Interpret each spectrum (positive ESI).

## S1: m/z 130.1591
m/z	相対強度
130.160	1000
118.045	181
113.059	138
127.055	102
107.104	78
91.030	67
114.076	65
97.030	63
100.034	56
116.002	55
Best ion formula, uncertain: C8H20N+. Retention 92 s.

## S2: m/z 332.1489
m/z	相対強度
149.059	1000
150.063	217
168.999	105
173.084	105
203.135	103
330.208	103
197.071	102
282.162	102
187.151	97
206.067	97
Best ion formula, uncertain: C18H22NO5+. Estimated probability 0.54. Retention 92 s.
Fragment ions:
- 149.059: C9H9O2+
Possible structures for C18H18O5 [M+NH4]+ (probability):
- 20% Diethylene glycol dibenzoate, O=C(OCCOCCOC(=O)c1ccccc1)c1ccccc1
- 80% other

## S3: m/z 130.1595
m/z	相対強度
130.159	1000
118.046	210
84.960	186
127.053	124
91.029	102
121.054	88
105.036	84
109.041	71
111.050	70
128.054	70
Best ion formula, uncertain: C8H20N+. Retention 93 s.

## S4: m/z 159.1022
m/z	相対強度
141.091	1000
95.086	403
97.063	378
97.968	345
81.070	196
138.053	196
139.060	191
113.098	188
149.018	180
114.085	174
Composition C8H15O3+; not identified further. Retention 93 s.

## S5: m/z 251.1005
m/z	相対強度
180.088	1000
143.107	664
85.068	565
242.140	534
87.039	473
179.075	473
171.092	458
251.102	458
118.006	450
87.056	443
Best ion formula, uncertain: C10H16N2NaO4+. This ion alone may not settle the call. Much of the strong signal is not assigned to this ion. Retention 94 s.

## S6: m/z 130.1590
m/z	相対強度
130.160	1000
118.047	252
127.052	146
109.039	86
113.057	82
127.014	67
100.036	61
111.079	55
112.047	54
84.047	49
Best ion formula, uncertain: C8H20N+. Retention 94 s.

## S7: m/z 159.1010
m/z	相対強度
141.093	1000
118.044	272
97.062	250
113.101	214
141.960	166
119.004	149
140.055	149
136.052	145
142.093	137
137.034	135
Best ion formula, uncertain: C8H15O3+. Much of the strong signal is not assigned to this ion. Retention 96 s.

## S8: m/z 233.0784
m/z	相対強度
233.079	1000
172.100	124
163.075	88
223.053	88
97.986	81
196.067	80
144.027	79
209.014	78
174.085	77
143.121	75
Composition C11H14NaO4+; not identified further. This ion alone may not settle the call. Retention 98 s.

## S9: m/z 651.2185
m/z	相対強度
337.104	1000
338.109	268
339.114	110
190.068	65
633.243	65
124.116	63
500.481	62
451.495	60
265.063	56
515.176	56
[2M+Na]+ of C18H18O5; best candidate, uncertain: Diethylene glycol dibenzoate, O=C(OCCOCCOC(=O)c1ccccc1)c1ccccc1. This ion alone may not settle the call. Estimated probability 0.56. Retention 99 s.

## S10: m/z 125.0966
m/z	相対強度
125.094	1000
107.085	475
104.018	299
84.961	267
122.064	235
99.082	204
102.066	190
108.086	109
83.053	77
Neutral losses: H2O to 107.085. Small ions: 99.082 C6H11O+. Formula: undetermined. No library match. Retention 100 s.

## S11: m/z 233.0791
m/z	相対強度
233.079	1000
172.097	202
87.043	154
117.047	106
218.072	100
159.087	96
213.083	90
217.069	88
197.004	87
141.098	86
Best ion formula, uncertain: C11H14NaO4+. This ion alone may not settle the call. Retention 101 s.

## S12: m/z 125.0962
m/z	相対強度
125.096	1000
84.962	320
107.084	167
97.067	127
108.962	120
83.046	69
Ion C8H13O+, likely [M+H]+ of C8H12O; structure open. Retention 101 s.

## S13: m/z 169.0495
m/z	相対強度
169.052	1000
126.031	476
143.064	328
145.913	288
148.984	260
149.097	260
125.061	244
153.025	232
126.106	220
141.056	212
Small ions: 125.061 C7H9O2+. Formula: undetermined. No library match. Retention 102 s.

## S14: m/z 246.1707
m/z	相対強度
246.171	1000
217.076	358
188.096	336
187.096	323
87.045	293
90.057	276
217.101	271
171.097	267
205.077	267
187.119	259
Best ion formula, uncertain: C12H24NO4+. This scan alone may not settle the call. Much of the strong signal is not assigned to this ion. Retention 103 s.

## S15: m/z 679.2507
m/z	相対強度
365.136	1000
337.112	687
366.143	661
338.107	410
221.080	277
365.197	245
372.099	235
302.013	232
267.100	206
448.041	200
Tentative formulas, best first: C33H44O13P+ (score 0.10, explains 96%). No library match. Retention 105 s.

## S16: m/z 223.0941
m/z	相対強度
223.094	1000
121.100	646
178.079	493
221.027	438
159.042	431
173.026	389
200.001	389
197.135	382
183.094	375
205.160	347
Best ion formula, uncertain: C10H16NaO4+. This ion alone may not settle the call. Much of the strong signal is not assigned to this ion. Retention 107 s.

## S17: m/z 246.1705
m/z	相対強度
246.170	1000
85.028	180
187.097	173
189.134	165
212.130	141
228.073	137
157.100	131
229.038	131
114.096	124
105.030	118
Best ion formula, uncertain: C12H24NO4+. Retention 110 s.

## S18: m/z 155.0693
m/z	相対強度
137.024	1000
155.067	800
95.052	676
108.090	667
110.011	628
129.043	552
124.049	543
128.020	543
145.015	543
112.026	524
Neutral losses: C2H7N to 110.011. Formula: undetermined. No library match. Retention 110 s.

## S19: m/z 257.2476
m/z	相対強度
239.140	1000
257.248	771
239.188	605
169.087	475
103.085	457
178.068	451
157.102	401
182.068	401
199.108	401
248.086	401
Best ion formula, uncertain: C16H33O2+. This scan alone may not settle the call. Much of the strong signal is not assigned to this ion. Retention 110 s.

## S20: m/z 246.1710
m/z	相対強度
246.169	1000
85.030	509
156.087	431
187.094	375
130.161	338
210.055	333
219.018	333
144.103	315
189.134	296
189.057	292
Best ion formula, uncertain: C12H24NO4+. This scan alone may not settle the call. Much of the strong signal is not assigned to this ion. Retention 111 s.

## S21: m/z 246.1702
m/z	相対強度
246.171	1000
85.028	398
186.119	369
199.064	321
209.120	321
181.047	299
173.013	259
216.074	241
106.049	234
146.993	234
Best ion formula, uncertain: C12H24NO4+. Much of the strong signal is not assigned to this ion. Retention 113 s.

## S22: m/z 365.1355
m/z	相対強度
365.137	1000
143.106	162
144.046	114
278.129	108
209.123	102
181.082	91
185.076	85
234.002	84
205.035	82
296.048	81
Best ion formula, uncertain: C20H22NaO5+. This ion alone may not settle the call. Retention 116 s.

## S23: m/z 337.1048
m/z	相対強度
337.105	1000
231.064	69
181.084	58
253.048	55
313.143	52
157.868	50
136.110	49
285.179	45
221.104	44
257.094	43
Best ion formula, uncertain: C18H18NaO5+. This ion alone may not settle the call. Retention 117 s.

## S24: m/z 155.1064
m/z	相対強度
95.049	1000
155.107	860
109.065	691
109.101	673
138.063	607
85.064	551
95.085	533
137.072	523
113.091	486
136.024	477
Composition C9H15O2+; not identified further. Retention 118 s.

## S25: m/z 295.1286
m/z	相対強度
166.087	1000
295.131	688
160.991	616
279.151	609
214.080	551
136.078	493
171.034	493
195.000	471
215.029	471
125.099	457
Best ion formula, uncertain: C14H19N2O5+. This scan alone may not settle the call. Much of the strong signal is not assigned to this ion. Retention 118 s.

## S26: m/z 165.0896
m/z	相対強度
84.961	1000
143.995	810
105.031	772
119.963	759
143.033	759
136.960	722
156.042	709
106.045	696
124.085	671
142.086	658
Best ion formula, uncertain: C10H13O2+. This scan alone may not settle the call. Much of the strong signal is not assigned to this ion. Retention 119 s.

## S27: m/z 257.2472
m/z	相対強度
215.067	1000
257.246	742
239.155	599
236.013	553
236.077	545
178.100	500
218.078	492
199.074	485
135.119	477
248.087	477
Best ion formula, uncertain: C16H33O2+. This scan alone may not settle the call. Much of the strong signal is not assigned to this ion. Retention 120 s.

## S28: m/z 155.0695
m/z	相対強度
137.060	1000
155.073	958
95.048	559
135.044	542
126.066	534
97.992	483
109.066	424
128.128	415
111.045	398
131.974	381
Neutral losses: H2O to 137.060, C2H4O2 to 95.048. Tentative formulas, best first: C8H11O3+ (score 0.76, explains 44%). The first would be C8H10O3 as [M+H]+. Assuming C8H11O3+: main product ions: 137.060 C8H9O2+, 111.045 C6H7O2+, 109.066 C7H9O+, 95.048 C6H7O+. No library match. Retention 120 s.

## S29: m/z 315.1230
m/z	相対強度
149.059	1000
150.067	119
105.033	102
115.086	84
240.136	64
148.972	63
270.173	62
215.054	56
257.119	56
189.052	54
Best ion formula, uncertain: C18H19O5+. Estimated probability 0.69. Retention 121 s.
Fragment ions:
- 257.119: C16H17O3+ (C2H2O2 lost)
- 149.059: C9H9O2+
- 105.033: C7H5O+
Possible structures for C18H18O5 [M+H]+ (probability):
- 43% Diethylene glycol dibenzoate, O=C(OCCOCCOC(=O)c1ccccc1)c1ccccc1
- 57% other

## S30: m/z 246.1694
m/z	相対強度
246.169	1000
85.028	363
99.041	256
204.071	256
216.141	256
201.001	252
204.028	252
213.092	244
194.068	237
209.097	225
Best ion formula, uncertain: C12H24NO4+. This scan alone may not settle the call. Much of the strong signal is not assigned to this ion. Retention 121 s.

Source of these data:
Source: Homo sapiens
Acquired on: maXis (Bruker Daltonics maXis series)
Preparation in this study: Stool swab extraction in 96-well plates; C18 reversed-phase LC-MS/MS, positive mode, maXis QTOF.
Sample metadata: material: human stool
Dataset: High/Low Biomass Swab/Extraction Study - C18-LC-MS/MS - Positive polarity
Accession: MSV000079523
